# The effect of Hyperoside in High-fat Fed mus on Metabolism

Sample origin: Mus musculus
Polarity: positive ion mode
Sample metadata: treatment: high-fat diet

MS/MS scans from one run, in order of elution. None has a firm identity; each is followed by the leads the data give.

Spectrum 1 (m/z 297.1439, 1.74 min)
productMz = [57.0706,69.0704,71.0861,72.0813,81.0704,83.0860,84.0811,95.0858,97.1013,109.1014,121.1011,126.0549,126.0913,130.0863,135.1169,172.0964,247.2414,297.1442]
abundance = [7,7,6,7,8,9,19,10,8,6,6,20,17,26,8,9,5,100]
ann = ["C4H9+","C5H9+","C5H11+","C4H10N+","C6H9+","C6H11+","C5H10N+","C7H11+","C7H13+","C8H13+","C9H13+","C6H8NO2+","C7H12NO+","C6H12NO2+","C10H15+","C8H14NO3+","","C14H21N2O5+ precursor"]
Annotation: Best ion formula, uncertain: C14H21N2O5+.

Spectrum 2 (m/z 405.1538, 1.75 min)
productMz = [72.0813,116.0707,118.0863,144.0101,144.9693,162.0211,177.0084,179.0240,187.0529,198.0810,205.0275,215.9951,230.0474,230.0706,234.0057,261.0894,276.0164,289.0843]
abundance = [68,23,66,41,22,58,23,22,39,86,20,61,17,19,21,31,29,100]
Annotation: By mass alone: 118.0863 C5H12NO2+, 116.0707 C5H10NO2+.

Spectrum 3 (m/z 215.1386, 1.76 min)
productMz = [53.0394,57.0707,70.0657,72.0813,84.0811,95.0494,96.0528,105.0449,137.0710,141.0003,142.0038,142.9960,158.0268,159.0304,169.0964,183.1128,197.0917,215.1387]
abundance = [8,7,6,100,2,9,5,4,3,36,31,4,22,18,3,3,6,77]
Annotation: The ion is C10H19N2O3+. This ion alone may not settle the call.
